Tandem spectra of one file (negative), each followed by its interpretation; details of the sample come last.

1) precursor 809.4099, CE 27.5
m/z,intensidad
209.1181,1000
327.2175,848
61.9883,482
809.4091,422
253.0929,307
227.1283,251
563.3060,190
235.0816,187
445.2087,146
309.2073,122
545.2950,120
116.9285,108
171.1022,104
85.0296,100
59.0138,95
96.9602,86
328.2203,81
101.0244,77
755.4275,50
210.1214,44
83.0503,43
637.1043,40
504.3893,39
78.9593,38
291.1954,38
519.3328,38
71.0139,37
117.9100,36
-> By mass alone: 101.0244 C4H5O3-, 85.0296 C4H5O2-, 59.0138 C2H3O2-. No formula scored well. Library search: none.

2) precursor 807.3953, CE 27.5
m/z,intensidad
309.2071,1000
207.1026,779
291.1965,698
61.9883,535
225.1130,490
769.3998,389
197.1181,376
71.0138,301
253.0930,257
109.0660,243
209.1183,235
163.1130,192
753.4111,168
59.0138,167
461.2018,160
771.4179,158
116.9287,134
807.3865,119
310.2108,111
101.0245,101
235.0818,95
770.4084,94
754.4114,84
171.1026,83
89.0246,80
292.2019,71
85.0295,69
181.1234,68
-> By mass alone: 163.1130 C11H15O-, 109.0660 C7H9O-, 101.0245 C4H5O3-, 89.0246 C3H5O3-, 85.0295 C4H5O2-, 71.0138 C3H3O2-, 59.0138 C2H3O2-. No formula scored well. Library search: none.

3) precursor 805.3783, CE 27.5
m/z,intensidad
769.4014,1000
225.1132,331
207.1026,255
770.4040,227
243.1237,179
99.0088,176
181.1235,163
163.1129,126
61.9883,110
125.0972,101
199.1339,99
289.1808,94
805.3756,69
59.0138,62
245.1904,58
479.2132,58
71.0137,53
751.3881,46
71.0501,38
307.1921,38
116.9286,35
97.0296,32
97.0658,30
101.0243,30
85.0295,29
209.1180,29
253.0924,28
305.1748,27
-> Precursor loses HCl to 769.4014. By mass alone: 163.1129 C11H15O-, 125.0972 C8H13O-, 99.0088 C4H3O3-, 71.0137 C3H3O2-, 59.0138 C2H3O2-. No formula scored well. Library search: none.

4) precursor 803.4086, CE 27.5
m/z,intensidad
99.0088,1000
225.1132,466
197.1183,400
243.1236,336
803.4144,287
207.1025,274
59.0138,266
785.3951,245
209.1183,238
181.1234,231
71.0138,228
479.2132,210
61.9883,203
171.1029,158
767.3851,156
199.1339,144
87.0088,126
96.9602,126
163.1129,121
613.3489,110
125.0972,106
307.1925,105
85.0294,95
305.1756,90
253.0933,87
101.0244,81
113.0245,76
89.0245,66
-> By mass alone: 171.1029 C9H15O3-, 163.1129 C11H15O-, 125.0972 C8H13O-, 113.0245 C5H5O3-, 101.0244 C4H5O3-, 99.0088 C4H3O3-, 89.0245 C3H5O3-, 87.0088 C3H3O3-, 85.0294 C4H5O2-, 71.0138 C3H3O2-, 59.0138 C2H3O2-. No formula scored well. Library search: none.

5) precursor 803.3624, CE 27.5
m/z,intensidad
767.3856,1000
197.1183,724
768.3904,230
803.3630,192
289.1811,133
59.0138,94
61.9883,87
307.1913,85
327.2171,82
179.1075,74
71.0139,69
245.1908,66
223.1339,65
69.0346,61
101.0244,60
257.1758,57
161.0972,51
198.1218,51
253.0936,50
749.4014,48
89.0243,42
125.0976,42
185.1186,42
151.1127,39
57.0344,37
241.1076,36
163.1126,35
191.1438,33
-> Precursor loses HCl to 767.3856. By mass alone: 161.0972 C11H13O-, 101.0244 C4H5O3-, 71.0139 C3H3O2-, 69.0346 C4H5O-, 59.0138 C2H3O2-. No formula scored well. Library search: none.

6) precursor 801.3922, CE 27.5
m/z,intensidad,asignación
197.1183,1000,C11H17O3-
209.1182,323,C12H17O3-
783.3796,319,
305.1758,252,C18H25O4-
179.1076,157,C11H15O2-
71.0138,124,C3H3O2-
477.1973,101,C21H33O12-
125.0972,100,C8H13O-
59.0138,98,C2H3O2-
241.1076,89,
765.3699,84,C39H57O15- (loss of 2 H2O)
101.0244,83,C4H5O3-
253.0926,83,C9H17O8-
69.0345,79,C4H5O-
161.0973,78,C11H13O-
61.9883,72,
185.1178,69,C10H17O3-
784.3808,67,
198.1213,66,
287.1649,64,
207.1024,63,C12H15O3-
151.1127,56,C10H15O-
97.0660,52,C6H9O-
225.1134,51,C12H17O4-
85.0295,50,C4H5O2-
89.0246,47,C3H5O3-
171.1027,46,C9H15O3-
153.0922,45,C9H13O2-
-> Best ion formula, uncertain: C39H61O17-.

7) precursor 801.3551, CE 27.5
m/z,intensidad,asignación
59.0138,1000,C2H3O2-
611.3432,528,C32H51O11-
71.0138,247,C3H3O2-
113.0245,191,C5H5O3-
629.3540,185,C32H53O12-
593.3331,182,C32H49O10-
671.3647,180,C34H55O13-
85.0295,140,C4H5O2-
101.0244,130,C4H5O3-
653.3546,104,C34H53O12-
612.3465,95,
89.0244,89,C3H5O3-
73.0295,67,C3H5O2-
125.0245,65,C6H5O3-
143.0349,44,C6H7O4-
124.0165,42,
161.0455,39,
672.3680,37,
95.0139,36,
83.0139,35,
119.0352,29,
594.3348,29,
61.9883,28,
630.3527,27,
97.0295,23,
87.0088,22,
654.3616,22,
99.0090,21,
-> Best ion formula, uncertain: C38H57O18-.

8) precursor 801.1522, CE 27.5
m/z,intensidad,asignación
85.0295,1000,C4H5O2-
337.0564,876,C15H13O9-
191.0197,483,C6H7O7-
145.0296,453,C9H5O2-
119.0503,406,C8H7O-
129.0194,315,C5H5O4-
173.0090,315,C6H5O6-
163.0401,248,C9H7O3-
463.0880,178,C21H19O12-
231.0661,170,C13H11O4-
300.0274,148,C15H8O7-•
57.0345,132,C3H5O-
147.0300,121,C5H7O5-
83.0138,97,C4H3O2-
319.0456,97,
338.0600,78,
301.0352,59,C15H9O7-
117.0347,58,C8H5O-
271.0247,58,
154.9984,53,
203.0714,47,C12H11O3-
84.0216,38,
275.0556,33,
111.0091,30,
293.0666,30,
59.0138,28,
255.0302,28,
185.0607,25,
-> Best ion formula, uncertain: C36H33O21-.

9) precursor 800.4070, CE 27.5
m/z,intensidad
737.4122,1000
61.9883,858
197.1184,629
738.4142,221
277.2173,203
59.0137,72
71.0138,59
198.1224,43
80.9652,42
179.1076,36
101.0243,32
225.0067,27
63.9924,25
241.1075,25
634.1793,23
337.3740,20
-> By mass alone: 71.0138 C3H3O2-, 59.0137 C2H3O2-. No formula scored well. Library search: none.

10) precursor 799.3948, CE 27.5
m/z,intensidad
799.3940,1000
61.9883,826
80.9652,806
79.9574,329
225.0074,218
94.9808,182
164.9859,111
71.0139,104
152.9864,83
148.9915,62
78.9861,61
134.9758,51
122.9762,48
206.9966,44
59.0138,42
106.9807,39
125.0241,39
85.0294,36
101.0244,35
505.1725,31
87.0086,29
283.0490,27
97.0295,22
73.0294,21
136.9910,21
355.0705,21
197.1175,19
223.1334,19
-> By mass alone: 71.0139 C3H3O2-, 59.0138 C2H3O2-. No formula scored well. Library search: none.

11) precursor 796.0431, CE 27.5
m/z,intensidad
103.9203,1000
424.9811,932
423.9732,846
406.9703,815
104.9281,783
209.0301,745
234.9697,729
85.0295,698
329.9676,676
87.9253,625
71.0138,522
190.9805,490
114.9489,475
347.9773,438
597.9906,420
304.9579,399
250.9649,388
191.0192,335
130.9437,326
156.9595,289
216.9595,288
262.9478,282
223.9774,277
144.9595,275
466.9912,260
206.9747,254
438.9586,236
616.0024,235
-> By mass alone: 85.0295 C4H5O2-, 71.0138 C3H3O2-. No formula scored well. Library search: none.

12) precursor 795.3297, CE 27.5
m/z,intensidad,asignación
307.1913,1000,C18H27O4-
209.1182,661,C12H17O3-
325.2016,450,
705.3330,419,
415.1456,273,C15H27O13-
59.0138,267,C2H3O2-
397.1348,262,
71.0138,216,C3H3O2-
89.0244,194,C3H5O3-
101.0243,168,C4H5O3-
171.1026,159,C9H15O3-
289.1808,144,C18H25O3-
723.3417,130,
85.0296,96,C4H5O2-
308.1946,96,
153.0921,94,C9H13O2-
197.1182,90,C11H17O3-
706.3378,86,
116.9286,76,
127.0766,74,C7H11O2-
185.1180,73,C10H17O3-
113.0245,65,C5H5O3-
636.2635,57,
96.9603,54,
119.0349,49,C4H7O4-
179.0556,48,C6H11O6-
61.9883,47,
83.0503,47,C5H7O-
-> Best ion formula, uncertain: C35H55O20-.

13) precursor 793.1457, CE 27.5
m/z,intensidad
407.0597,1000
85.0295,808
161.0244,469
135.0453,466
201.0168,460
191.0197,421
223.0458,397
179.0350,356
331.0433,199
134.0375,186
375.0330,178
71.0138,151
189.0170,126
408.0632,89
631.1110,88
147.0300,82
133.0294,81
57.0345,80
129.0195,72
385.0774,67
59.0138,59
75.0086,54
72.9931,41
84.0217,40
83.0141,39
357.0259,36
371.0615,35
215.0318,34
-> By mass alone: 129.0195 C5H5O4-, 85.0295 C4H5O2-, 75.0086 C2H3O3-, 71.0138 C3H3O2-, 59.0138 C2H3O2-, 57.0345 C3H5O-. No formula scored well. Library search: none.

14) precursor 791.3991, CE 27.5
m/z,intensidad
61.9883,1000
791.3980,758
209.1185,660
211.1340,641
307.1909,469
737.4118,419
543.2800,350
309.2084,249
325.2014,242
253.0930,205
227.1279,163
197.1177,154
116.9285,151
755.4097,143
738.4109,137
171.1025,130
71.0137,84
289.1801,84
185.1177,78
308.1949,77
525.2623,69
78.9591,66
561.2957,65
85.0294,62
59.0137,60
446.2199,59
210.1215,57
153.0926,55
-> By mass alone: 153.0926 C9H13O2-, 85.0294 C4H5O2-, 71.0137 C3H3O2-, 59.0137 C2H3O2-. No formula scored well. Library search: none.

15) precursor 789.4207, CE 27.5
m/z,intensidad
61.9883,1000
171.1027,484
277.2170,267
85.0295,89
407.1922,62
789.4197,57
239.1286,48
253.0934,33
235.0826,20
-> By mass alone: 171.1027 C9H15O3-, 85.0295 C4H5O2-. No formula scored well. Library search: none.

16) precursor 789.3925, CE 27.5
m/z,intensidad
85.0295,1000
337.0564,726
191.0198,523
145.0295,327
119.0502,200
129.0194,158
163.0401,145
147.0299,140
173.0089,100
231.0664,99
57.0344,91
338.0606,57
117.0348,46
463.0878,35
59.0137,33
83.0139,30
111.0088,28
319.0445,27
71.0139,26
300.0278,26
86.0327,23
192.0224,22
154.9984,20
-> By mass alone: 85.0295 C4H5O2-, 57.0344 C3H5O-. No formula scored well. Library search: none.

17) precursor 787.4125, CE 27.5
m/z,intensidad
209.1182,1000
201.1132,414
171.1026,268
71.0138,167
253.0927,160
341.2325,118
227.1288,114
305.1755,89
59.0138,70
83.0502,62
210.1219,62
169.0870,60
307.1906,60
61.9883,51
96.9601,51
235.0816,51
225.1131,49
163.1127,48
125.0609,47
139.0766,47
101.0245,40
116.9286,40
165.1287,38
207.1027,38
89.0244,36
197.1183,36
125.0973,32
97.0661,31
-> By mass alone: 171.1026 C9H15O3-, 83.0502 C5H7O-, 71.0138 C3H3O2-, 59.0138 C2H3O2-. No formula scored well. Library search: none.

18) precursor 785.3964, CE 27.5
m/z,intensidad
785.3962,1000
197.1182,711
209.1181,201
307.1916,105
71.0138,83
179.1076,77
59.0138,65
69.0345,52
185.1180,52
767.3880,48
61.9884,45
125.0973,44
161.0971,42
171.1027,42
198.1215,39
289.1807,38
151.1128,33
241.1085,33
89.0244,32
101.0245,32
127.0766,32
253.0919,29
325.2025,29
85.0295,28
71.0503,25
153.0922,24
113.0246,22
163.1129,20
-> By mass alone: 171.1027 C9H15O3-, 161.0971 C11H13O-, 125.0973 C8H13O-, 71.0138 C3H3O2-, 69.0345 C4H5O-, 59.0138 C2H3O2-. No formula scored well. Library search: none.

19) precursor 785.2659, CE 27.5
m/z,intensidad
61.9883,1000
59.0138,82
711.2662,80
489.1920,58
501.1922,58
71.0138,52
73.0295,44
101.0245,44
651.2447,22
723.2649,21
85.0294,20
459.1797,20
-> By mass alone: 71.0138 C3H3O2-, 59.0138 C2H3O2-. No formula scored well. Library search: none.

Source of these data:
Organism listed for the study: Begonia cucullata
MS platform: Q Exactive
Title: Reference metabolome of Begonia cucullata, several tissues, redundant spectra removed
